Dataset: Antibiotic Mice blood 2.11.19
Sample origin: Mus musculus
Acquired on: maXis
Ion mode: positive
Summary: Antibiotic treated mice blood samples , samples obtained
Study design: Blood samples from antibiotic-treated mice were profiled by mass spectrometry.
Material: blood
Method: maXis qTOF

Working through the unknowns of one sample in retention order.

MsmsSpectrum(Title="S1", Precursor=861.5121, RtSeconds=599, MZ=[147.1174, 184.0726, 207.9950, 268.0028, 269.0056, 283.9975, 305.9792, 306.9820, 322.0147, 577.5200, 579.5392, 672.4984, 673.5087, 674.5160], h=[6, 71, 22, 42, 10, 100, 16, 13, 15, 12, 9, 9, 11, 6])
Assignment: Small ions: 147.1174 C11H15+.

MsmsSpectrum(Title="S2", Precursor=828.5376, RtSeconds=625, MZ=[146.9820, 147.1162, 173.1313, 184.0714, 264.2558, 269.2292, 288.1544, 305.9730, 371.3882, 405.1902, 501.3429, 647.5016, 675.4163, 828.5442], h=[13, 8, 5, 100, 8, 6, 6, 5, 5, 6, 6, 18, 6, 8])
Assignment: Ion formula probably C44H79NO11P+. Confidence 0.76.
Assigned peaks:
828.5442 C44H79NO11P+ (precursor)
675.4163 C35H64O10P+
501.3429 C27H49O8+
371.3882 C24H51O2+
288.1544 C10H27NO6P+
173.1313 C13H17+
147.1162 C11H15+

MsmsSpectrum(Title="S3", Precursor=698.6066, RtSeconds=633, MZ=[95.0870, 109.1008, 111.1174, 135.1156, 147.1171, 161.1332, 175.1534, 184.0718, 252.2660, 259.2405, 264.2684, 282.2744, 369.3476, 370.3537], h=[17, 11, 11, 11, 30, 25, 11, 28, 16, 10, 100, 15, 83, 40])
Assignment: Ion formula probably C45H80NO4+. This scan alone may not settle the call. Confidence 0.69.
Assigned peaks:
369.3476 C27H45+
264.2684 C18H34N+
259.2405 C19H31+
252.2660 C17H34N+
161.1332 C12H17+
147.1171 C11H15+
135.1156 C10H15+
111.1174 C8H15+
109.1008 C8H13+

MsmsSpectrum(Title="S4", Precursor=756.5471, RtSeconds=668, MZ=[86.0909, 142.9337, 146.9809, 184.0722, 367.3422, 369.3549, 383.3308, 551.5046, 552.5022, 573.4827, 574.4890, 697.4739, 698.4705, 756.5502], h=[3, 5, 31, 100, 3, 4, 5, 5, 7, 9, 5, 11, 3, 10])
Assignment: Ion C42H79NO8P+, likely [M+H]+ of C42H78NO8P; structure open. Class: Glycerophospholipids. This scan alone may not settle the call. Confidence 0.89.
Assigned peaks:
756.5502 C42H79NO8P+ (precursor)
697.4739 C39H70O8P+ (C3H9N lost)
551.5046 C35H67O4+
383.3308 C27H43O+

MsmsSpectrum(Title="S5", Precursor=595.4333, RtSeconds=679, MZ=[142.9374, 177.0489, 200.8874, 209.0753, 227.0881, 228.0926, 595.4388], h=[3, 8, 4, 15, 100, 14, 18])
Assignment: Ion formula probably C36H60NaO5+. Class: Steroids and steroid derivatives. Confidence 0.59.
Assigned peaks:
595.4388 C36H60NaO5+ (precursor)
227.0881 C9H16NaO5+

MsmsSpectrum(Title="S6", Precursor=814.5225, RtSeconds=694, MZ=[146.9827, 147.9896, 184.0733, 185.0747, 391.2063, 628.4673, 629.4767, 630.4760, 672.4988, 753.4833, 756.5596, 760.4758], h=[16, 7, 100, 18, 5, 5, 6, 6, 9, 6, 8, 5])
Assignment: Ion formula probably C43H77NO11P+. Confidence 0.68.
Assigned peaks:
760.4758 C39H71NO11P+ (C4H6 lost)
146.9827 C4H4O4P+

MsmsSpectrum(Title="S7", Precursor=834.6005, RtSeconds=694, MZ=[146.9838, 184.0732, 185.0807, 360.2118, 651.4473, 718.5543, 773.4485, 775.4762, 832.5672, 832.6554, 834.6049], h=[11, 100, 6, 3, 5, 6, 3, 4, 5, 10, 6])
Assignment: Ion C48H85NO8P+, likely [M+H]+ of C48H84NO8P; structure open. Confidence 0.84.
Assigned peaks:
834.6049 C48H85NO8P+ (precursor)
185.0807 C9H13O4+
146.9838 C4H4O4P+

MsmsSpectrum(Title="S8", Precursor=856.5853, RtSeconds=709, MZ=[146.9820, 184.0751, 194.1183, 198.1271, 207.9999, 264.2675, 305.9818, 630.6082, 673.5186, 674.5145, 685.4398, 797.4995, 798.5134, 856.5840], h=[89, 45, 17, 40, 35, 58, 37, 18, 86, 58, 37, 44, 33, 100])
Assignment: Ion formula probably C48H84NNaO8P+. Confidence 0.56.
Assigned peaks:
198.1271 C14H16N+
194.1183 C11H16NO2+
146.9820 C2H5NaO4P+
